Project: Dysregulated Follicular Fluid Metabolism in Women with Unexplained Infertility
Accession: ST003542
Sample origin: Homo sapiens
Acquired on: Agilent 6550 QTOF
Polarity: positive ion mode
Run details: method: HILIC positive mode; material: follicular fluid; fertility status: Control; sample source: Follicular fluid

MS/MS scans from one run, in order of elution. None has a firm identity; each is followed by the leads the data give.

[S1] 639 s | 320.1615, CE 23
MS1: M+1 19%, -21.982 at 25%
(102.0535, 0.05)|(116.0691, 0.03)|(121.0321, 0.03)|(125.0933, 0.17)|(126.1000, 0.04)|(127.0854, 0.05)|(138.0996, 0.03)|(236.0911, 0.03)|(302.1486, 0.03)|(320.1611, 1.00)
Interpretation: Fragments with one fitting formula: 127.0854 C6H11N2O+. Formula candidates: C13H26N3O4S+ (34% of fragment height). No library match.

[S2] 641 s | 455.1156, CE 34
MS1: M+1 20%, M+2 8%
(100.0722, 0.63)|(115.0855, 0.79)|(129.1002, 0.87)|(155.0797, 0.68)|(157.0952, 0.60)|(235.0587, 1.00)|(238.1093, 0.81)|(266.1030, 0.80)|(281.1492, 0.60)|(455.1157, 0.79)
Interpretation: Fragments with one fitting formula: 115.0855 C5H11N2O+. No confident formula. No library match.

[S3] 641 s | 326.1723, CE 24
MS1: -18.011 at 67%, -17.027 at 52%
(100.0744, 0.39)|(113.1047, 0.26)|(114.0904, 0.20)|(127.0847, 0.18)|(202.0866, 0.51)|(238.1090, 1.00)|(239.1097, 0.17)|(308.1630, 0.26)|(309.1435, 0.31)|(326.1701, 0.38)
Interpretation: Fragments with one fitting formula: 114.0904 C6H12NO+, 100.0744 C5H10NO+. No confident formula. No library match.

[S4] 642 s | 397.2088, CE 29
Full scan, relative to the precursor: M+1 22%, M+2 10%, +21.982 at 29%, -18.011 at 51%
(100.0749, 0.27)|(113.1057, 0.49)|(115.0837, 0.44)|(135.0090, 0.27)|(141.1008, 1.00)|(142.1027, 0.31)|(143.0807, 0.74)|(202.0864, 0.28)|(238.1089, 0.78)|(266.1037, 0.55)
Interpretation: Fragments with one fitting formula: 143.0807 C6H11N2O2+, 141.1008 C7H13N2O+, 100.0749 C5H10NO+. No confident formula. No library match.

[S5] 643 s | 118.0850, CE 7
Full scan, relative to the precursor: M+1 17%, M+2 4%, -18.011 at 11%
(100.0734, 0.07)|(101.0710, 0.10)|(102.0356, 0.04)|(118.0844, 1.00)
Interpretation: The ion is C5H12NO2+. This scan alone may not settle the call.

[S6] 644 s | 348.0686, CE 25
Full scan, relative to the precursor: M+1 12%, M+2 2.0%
(136.0607, 1.00) C5H6N5+
Interpretation: Likely adenosine 5'-monophosphate, Nc1ncnc2c1ncn2C1OC(COP(=O)(O)O)C(O)C1O or a close isomer (C10H14N5O7P, [M+H]+).
Candidates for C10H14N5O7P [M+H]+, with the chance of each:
  adenosine 5'-monophosphate, Nc1ncnc2c1ncn2C1OC(COP(=O)(O)O)C(O)C1O (29%)
  3'-AMP, Nc1ncnc2c1ncn2C1OC(CO)C(OP(=O)(O)O)C1O (5%)
  2'-Adenylic acid, Nc1ncnc2c1ncn2C1OC(CO)C(O)C1OP(=O)(O)O (4%)
  none of these (62%)

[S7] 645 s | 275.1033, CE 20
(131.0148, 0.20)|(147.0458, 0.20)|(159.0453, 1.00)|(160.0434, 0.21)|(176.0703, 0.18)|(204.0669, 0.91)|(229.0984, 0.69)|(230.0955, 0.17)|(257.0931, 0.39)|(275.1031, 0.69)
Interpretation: Precursor loses H2O to 257.0931, CH2O2 to 229.0984. No confident formula. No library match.

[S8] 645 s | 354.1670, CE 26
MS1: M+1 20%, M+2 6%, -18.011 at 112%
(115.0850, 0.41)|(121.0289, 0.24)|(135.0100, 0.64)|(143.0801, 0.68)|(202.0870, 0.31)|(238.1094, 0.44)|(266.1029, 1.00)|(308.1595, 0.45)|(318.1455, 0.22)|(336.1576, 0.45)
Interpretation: Precursor loses H2O to 336.1576, 2 H2O to 318.1455. Fragments with one fitting formula: 143.0801 C6H11N2O2+. No confident formula. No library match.

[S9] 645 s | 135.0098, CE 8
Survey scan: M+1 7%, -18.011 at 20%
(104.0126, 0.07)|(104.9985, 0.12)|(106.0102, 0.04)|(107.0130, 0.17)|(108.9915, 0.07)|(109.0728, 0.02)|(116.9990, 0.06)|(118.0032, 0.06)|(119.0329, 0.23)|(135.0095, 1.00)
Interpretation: Ion formula probably C4H7O3S+. Possibly formed in the source.

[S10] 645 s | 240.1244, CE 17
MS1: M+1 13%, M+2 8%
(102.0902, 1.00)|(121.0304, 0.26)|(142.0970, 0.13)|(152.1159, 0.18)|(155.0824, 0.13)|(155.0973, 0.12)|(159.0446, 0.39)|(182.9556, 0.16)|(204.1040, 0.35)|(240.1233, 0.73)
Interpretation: Precursor loses 2 H2O to 204.1040. Fragments with one fitting formula: 102.0902 C5H12NO+. No confident formula. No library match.

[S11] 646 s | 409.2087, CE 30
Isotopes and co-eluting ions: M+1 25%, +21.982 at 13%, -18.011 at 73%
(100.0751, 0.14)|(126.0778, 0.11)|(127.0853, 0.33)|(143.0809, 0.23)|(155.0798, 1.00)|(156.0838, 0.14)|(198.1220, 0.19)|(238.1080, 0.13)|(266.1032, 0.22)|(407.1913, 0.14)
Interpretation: Fragments with one fitting formula: 155.0798 C7H11N2O2+, 127.0853 C6H11N2O+, 100.0751 C5H10NO+. No confident formula. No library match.

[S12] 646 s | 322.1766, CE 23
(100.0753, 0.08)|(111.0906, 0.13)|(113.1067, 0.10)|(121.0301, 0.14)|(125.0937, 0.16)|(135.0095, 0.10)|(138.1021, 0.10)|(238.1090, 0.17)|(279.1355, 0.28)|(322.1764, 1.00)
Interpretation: Formula candidates: C13H28N3O4S+ (56% of fragment height). If right, neutral C13H27N3O4S, [M+H]+. If C13H28N3O4S+: fragments: 279.1355 C11H23N2O4S+, 238.1090 C9H20NO4S+, 138.1021 C7H12N3+, 135.0095 C4H7O3S+, 121.0301 C4H9O2S+, 113.1067 C6H13N2+, 111.0906 C6H11N2+, 100.0753 C5H10NO+. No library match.

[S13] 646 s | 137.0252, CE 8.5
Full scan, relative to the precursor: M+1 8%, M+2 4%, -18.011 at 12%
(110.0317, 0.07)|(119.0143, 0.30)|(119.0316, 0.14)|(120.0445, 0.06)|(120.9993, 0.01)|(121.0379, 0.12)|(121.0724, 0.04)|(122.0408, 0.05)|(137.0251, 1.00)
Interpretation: Ion formula probably C4H9O3S+. This scan alone may not settle the call.

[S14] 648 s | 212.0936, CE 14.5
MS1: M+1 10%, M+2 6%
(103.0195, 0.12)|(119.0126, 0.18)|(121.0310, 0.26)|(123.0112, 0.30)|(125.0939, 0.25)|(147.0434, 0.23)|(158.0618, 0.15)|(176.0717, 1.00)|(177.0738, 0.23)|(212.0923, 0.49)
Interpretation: Precursor loses 2 H2O to 176.0717, 3 H2O to 158.0618, C3H9NO2 to 121.0310. No confident formula. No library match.

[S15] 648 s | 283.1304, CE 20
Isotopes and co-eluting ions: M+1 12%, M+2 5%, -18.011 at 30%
(102.0537, 0.29) C4H8NO2+|(135.0094, 0.35) C4H7O3S+|(146.0795, 0.30) C6H12NO3+|(176.0726, 0.65) C7H14NO2S+|(202.0871, 0.50) C9H16NO2S+ (CH7NO3 lost)|(212.0915, 0.31)|(229.0965, 0.42)|(247.1084, 1.00) C10H19N2O3S+ (2 H2O lost)|(266.1037, 0.57) C10H20NO5S+ (NH3 lost)|(283.1285, 0.34) precursor
Interpretation: C10H23N2O5S+; most likely C10H22N2O5S as [M+H]+. No structure assigned.

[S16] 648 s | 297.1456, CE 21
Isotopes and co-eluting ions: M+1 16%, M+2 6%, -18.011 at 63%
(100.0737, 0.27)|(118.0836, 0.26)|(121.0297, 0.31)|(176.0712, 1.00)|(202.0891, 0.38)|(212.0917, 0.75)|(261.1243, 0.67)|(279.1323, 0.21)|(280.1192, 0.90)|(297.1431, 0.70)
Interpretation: Precursor loses NH3 to 280.1192, 2 H2O to 261.1243. No confident formula. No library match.

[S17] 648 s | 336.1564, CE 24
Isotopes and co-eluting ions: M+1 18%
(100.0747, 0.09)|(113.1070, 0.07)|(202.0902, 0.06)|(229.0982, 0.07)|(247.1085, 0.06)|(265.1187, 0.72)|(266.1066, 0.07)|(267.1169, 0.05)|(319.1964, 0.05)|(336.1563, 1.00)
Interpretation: Formula candidates: C13H26N3O5S+ (54% of fragment height). If right, neutral C13H25N3O5S, [M+H]+. If C13H26N3O5S+: fragment formulas: 265.1187 C10H21N2O4S+, 247.1085 C10H19N2O3S+, 229.0982 C10H17N2O2S+, 113.1070 C6H13N2+, 100.0747 C5H10NO+. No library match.

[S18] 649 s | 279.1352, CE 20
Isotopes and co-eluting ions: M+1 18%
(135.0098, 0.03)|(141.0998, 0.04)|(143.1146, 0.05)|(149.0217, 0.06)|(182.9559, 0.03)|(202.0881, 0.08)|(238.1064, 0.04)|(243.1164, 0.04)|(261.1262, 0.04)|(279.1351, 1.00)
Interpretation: No confident formula. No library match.

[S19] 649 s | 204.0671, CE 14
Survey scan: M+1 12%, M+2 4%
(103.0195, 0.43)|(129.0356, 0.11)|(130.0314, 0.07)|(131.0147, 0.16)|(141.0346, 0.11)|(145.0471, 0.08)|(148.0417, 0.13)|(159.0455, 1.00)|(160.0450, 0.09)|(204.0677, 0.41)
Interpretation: Precursor loses CH3NO to 159.0455, C2H5NO2 to 129.0356. No confident formula. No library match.

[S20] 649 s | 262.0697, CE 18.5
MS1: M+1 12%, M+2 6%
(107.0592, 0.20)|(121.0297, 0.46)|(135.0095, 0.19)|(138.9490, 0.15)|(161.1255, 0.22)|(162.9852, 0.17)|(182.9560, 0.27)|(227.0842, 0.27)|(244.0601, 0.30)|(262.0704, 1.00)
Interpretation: Precursor loses H2O to 244.0601. Fragments with one fitting formula: 107.0592 C6H7N2+. No confident formula. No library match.

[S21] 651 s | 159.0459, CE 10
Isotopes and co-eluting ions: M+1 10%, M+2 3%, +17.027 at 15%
(101.0050, 0.05) C4H5OS+ (C3H6O lost)|(103.0193, 0.11)|(113.0036, 0.04)|(115.0191, 0.30)|(116.9991, 0.21) C4H5O2S+ (C3H6 lost)|(129.0357, 0.17) C6H9OS+ (CH2O lost)|(131.0146, 0.29) C5H7O2S+ (C2H4 lost)|(131.0496, 0.04)|(141.0336, 0.06)|(159.0460, 1.00) precursor
Interpretation: The ion is C7H11O2S+. Possibly formed in the source.

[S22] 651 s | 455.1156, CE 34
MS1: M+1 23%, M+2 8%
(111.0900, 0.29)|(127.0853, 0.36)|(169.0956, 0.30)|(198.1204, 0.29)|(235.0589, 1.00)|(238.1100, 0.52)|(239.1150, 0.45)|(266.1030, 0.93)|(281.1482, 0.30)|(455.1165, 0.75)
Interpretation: Fragments with one fitting formula: 169.0956 C8H13N2O2+, 127.0853 C6H11N2O+. No confident formula. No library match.

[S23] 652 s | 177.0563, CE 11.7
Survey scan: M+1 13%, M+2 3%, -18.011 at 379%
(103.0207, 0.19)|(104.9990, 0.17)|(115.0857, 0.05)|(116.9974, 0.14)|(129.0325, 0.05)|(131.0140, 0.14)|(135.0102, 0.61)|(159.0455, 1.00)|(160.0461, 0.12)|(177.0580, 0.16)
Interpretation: Probably not a sample metabolite as such: aluminium adduct ion, AlC5H12NO4+.

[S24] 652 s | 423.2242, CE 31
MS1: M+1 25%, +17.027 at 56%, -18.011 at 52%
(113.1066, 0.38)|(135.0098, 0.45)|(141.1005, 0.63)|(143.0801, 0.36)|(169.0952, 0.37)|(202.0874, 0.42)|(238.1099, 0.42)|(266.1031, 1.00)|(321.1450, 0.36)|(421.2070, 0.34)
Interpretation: Fragments with one fitting formula: 143.0801 C6H11N2O2+, 113.1066 C6H13N2+. No confident formula. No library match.

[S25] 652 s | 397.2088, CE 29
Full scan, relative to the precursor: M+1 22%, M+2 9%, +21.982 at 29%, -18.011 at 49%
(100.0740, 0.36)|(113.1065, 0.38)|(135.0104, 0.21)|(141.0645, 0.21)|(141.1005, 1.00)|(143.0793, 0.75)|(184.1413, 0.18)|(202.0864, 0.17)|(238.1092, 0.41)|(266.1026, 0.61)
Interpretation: Fragments with one fitting formula: 141.0645 C6H9N2O2+, 113.1065 C6H13N2+. No confident formula. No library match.

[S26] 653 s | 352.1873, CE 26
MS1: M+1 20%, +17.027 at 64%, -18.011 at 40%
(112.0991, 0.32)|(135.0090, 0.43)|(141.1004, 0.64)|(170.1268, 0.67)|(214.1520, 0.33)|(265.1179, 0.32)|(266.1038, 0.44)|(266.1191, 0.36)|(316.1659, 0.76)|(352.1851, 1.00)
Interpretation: Precursor loses 2 H2O to 316.1659. No confident formula. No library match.

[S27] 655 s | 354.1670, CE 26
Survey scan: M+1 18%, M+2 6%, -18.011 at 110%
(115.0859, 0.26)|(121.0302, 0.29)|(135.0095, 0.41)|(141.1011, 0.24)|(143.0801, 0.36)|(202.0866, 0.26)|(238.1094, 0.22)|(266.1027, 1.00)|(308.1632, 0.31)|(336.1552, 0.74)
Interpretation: Fragments with one fitting formula: 143.0801 C6H11N2O2+, 141.1011 C7H13N2O+, 115.0859 C5H11N2O+. No confident formula. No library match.

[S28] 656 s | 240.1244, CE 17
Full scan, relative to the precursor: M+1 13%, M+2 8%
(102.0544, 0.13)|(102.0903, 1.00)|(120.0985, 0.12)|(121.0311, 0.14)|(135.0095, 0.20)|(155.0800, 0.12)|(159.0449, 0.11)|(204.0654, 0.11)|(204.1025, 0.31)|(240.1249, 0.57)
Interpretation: Precursor loses 2 H2O to 204.1025. Fragments with one fitting formula: 102.0903 C5H12NO+, 102.0544 C4H8NO2+. No confident formula. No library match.

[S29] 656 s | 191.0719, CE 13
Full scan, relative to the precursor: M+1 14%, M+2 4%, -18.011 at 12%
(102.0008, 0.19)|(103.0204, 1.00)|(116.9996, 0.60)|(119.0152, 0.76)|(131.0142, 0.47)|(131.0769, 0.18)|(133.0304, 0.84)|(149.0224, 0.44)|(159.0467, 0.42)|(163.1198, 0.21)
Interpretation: Precursor loses CH4O to 159.0467. Formula candidates: C8H15O3S+ (40% of fragment height). If C8H15O3S+: assigned ions: 159.0467 C7H11O2S+, 133.0304 C5H9O2S+, 131.0142 C5H7O2S+, 119.0152 C4H7O2S+, 116.9996 C4H5O2S+, 103.0204 C4H7OS+. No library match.

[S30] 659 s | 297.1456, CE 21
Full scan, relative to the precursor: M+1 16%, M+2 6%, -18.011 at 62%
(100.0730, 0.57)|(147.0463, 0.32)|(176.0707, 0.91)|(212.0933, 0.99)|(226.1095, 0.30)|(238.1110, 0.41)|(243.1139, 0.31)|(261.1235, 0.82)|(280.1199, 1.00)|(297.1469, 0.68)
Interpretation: Precursor loses NH3 to 280.1199, 2 H2O to 261.1235, 3 H2O to 243.1139. No confident formula. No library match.
